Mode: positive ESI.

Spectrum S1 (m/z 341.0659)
123.0787 / 79; 165.0710 / 116; 173.0601 / 49 = C11H9O2+; 183.0797 / 182; 193.0656 / 100 = C14H9O+; 195.0791 / 69 = C14H11O+;
209.0786 / 54; 211.0745 / 638 = C14H11O2+; 212.0788 / 102; 213.0881 / 63; 221.0616 / 159; 223.0775 / 109;
232.0768 / 100; 239.0709 / 986 = C15H11O3+; 240.0737 / 195; 249.0548 / 111 = C16H9O3+; 250.0839 / 67; 253.0491 / 102 = C15H9O4+;
267.0663 / 999 = C16H11O4+; 268.0680 / 228; 295.0611 / 348 = C17H11O5+; 296.0645 / 50
-> C18H13O7+; most likely C18H12O7 as [M+H]+. No structure assigned. (p = 0.80). RT 204 s.

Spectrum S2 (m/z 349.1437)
85.0282 / 94 = C4H5O2+; 145.0645 / 103 = C10H9O+; 151.0385 / 69 = C8H7O3+; 159.0803 / 75 = C11H11O+; 171.0443 / 348 = C11H7O2+; 173.0962 / 42 = C12H13O+;
183.0798 / 44 = C13H11O+; 229.0862 / 999 = C14H13O3+; 230.0882 / 158
-> C22H21O4+; most likely C22H20O4 as [M+H]+. No structure assigned. (p = 0.90). RT 272 s.

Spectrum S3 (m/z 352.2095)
123.0788 / 18; 126.0884 / 20 = C5H13NNaO+; 223.0922 / 15 = C10H16NaO4+; 249.1097 / 308 = C12H18NaO4+; 250.1111 / 41; 352.2102 / 999 = C17H31NNaO5+ precursor
-> C17H31NNaO5+; most likely C17H31NO5 as [M+Na]+. No structure assigned. Another ion of the same compound would help confirm this. (p = 0.84). RT 210 s.

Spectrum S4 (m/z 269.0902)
81.0688 / 80 = C6H9+; 95.0840 / 117; 105.0700 / 157 = C8H9+; 121.1020 / 131 = C9H13+; 123.0796 / 213; 124.0837 / 76;
130.0644 / 93 = C9H8N+; 137.0584 / 88 = C8H9O2+; 144.0806 / 152 = C10H10N+; 146.0535 / 92; 151.0574 / 92; 153.0529 / 83 = C6H10NaO3+;
163.1124 / 87; 180.0659 / 105 = C9H10NO3+; 183.0889 / 144 = C10H12N2Na+; 189.1271 / 128; 194.0773 / 89; 199.0504 / 159 = C11H7N2O2+;
214.0736 / 999; 215.0805 / 256 = C12H11N2O2+; 225.0995 / 86 = C12H14N2NaO+; 267.1261 / 105
-> C13H14N2NaO3+; most likely C13H14N2O3 as [M+Na]+. No structure assigned. Another ion of the same compound would help confirm this. (p = 0.75). RT 184 s.

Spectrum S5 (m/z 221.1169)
91.0548 / 84 = C7H7+; 105.0690 / 354 = C8H9+; 109.0653 / 96 = C7H9O+; 115.0552 / 160 = C9H7+; 117.0696 / 185 = C9H9+; 119.0844 / 107 = C9H11+;
128.0611 / 638; 129.0688 / 229 = C10H9+; 130.0764 / 135; 131.0484 / 78 = C9H7O+; 133.1010 / 185 = C10H13+; 143.0844 / 233 = C11H11+;
145.0635 / 199 = C10H9O+; 146.0711 / 106; 147.0811 / 87 = C10H11O+; 160.0876 / 83; 161.0954 / 147 = C11H13O+; 175.1124 / 175 = C12H15O+;
177.0552 / 209 = C10H9O3+; 178.0625 / 450; 206.0580 / 999; 221.1182 / 322 = C13H17O3+ precursor
-> Ion formula C13H17O3+; adduct and structure open. (p = 0.99). RT 260 s.
Candidates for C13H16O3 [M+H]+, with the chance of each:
9% 4-methoxy-3-methyl-6-(3-methylpenta-1,3-dienyl)pyran-2-one, CC=C(C)C=Cc1cc(OC)c(C)c(=O)o1
7% 4-methoxy-5-methyl-6-(3-methylpenta-1,3-dienyl)pyran-2-one, CC=C(C)C=Cc1oc(=O)cc(OC)c1C
84% none of these

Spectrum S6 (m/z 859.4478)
121.0280 / 769 = C7H5O2+; 122.0308 / 107; 129.0541 / 181 = C6H9O3+; 147.0653 / 157 = C6H11O4+; 147.1153 / 105 = C11H15+; 157.1003 / 115 = C12H13+;
181.0489 / 97 = C9H9O4+; 247.0575 / 159 = C13H11O5+; 253.1956 / 999 = C19H25+; 254.1968 / 173; 265.0719 / 207 = C13H13O6+; 267.0859 / 155 = C13H15O6+;
283.0822 / 862 = C13H15O7+; 284.0846 / 112; 395.2963 / 109; 411.1291 / 123 = C19H23O10+; 429.1400 / 318 = C19H25O11+; 699.3386 / 147 = C38H51O12+;
783.3945 / 110 = C43H59O13+; 841.4388 / 471 = C46H65O14+; 842.4440 / 177; 859.4539 / 243 = C46H67O15+ precursor
-> C46H67O15+; most likely C46H66O15 as [M+H]+. No structure assigned. Likely class: Steroids and steroid derivatives. (p = 0.74). RT 262 s.

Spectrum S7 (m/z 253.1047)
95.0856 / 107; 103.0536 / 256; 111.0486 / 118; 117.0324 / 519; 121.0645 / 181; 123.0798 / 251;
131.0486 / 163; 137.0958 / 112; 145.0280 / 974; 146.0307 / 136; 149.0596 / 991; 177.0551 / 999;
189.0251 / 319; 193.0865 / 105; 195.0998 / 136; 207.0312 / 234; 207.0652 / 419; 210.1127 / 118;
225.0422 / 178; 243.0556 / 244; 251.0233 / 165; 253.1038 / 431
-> Low-mass fragments fit 95.0856 C7H11+. No formula scored well. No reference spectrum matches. RT 163 s.

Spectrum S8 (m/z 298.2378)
95.0855 / 747 = C7H11+; 97.0655 / 314 = C6H9O+; 107.0848 / 332 = C8H11+; 109.0653 / 270 = C7H9O+; 109.1004 / 552 = C8H13+; 119.0855 / 374 = C9H11+;
121.1011 / 650 = C9H13+; 123.0805 / 269; 135.1164 / 395 = C10H15+; 137.0597 / 431 = C8H9O2+; 147.1166 / 293 = C11H15+; 149.0955 / 451 = C10H13O+;
151.1478 / 629 = C11H19+; 153.1279 / 456 = C10H17O+; 161.1315 / 804 = C12H17+; 165.1281 / 266 = C11H17O+; 179.1430 / 773 = C12H19O+; 189.1272 / 579;
207.1375 / 999; 263.2027 / 323; 281.2118 / 510 = C17H29O3+; 298.2377 / 722 = C17H32NO3+ precursor
-> C17H32NO3+; most likely C17H28O3 as [M+NH4]+. No structure assigned. (p = 0.92). RT 219 s.

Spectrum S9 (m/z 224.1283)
81.0702 / 53 = C6H9+; 82.0658 / 65 = C5H8N+; 94.0649 / 50 = C6H8N+; 95.0480 / 54 = C6H7O+; 95.0855 / 75 = C7H11+; 101.0590 / 58 = C5H9O2+;
105.0500 / 46; 105.0712 / 45; 109.0652 / 62 = C7H9O+; 119.0858 / 50 = C9H11+; 120.0795 / 409 = C8H10N+; 121.1034 / 48;
123.0796 / 51; 136.1124 / 231 = C9H14N+; 146.0981 / 102; 147.0743 / 49; 149.0962 / 48 = C10H13O+; 164.1064 / 999 = C10H14NO+;
165.1084 / 122; 181.0857 / 53 = C10H13O3+; 182.1181 / 348 = C10H16NO2+; 188.1071 / 71 = C12H14NO+
-> Best ion formula, uncertain: C12H18NO3+. (p = 0.75). RT 193 s.

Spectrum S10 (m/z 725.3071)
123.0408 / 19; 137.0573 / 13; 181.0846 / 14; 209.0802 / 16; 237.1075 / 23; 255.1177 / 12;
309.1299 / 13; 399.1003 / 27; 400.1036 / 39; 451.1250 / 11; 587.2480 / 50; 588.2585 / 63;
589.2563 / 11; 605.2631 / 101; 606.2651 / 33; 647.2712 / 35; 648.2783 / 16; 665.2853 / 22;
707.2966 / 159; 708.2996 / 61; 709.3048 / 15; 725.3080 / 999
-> Neutral losses: H2O to 707.2966, C2H4O2 to 665.2853. Candidate ion formulas, none certain: C41H45N2O10+ 0.30. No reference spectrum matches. RT 260 s.

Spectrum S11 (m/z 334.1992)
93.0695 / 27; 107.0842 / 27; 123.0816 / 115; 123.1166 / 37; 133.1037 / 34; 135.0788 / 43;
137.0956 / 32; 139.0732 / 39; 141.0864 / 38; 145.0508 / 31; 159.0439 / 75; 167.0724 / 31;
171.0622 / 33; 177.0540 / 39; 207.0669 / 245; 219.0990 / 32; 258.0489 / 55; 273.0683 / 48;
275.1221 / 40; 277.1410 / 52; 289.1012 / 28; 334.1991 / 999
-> Ion formula C17H29NNaO4+; adduct and structure open. Another ion of the same compound would help confirm this. RT 239 s.

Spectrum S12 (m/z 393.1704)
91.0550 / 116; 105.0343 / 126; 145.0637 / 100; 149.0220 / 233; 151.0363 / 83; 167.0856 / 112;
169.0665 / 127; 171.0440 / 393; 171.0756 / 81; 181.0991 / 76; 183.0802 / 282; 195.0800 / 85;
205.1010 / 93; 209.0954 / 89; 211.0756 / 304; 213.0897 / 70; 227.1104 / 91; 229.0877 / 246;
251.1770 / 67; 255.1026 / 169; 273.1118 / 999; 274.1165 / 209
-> Low-mass fragments fit 91.0550 C7H7+. No formula scored well. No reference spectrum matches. RT 255 s.

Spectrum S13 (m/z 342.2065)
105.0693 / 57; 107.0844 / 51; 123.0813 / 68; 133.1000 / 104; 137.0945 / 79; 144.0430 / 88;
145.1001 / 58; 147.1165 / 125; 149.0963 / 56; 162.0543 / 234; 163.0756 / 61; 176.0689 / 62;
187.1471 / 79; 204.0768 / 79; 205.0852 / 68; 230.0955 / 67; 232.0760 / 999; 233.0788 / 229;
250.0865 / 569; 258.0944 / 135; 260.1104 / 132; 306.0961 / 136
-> Best ion formula, uncertain: C21H28NO3+. Much of the strong signal is not assigned to this ion. RT 248 s.

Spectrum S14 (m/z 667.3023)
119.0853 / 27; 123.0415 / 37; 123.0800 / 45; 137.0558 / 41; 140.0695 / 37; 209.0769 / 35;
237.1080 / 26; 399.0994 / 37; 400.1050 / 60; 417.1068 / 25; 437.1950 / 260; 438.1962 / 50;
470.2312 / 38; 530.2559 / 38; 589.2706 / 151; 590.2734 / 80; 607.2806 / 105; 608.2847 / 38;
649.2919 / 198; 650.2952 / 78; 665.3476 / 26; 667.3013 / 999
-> Neutral losses: H2O to 649.2919, C2H4O2 to 607.2806. Low-mass fragments fit 119.0853 C9H11+. Candidate ion formulas, none certain: C39H43N2O8+ 0.26; C27H47N4O15+ 0.09. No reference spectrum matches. RT 272 s.

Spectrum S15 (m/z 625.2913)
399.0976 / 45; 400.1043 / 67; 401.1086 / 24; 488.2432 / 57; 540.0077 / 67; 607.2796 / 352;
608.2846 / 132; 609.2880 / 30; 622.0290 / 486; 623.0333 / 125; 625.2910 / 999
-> Best ion formula, uncertain: C29H42N6NaO8+. The call may need more than this one scan. RT 255 s.

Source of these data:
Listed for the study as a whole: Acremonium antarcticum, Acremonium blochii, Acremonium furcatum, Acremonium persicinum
Instrument: impact HD
Preparation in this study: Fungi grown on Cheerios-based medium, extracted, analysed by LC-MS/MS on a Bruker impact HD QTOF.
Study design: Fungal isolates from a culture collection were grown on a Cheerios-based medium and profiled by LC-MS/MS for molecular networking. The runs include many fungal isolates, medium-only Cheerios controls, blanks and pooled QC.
Method: LC-MS/MS, Bruker impact HD
Medium: Cheerios-based medium
Data set: Metabolomic fungi samples grown on a Cheerios-based medium
Keywords: Metabolomic, fungi, Microbes, Cheerios
Repository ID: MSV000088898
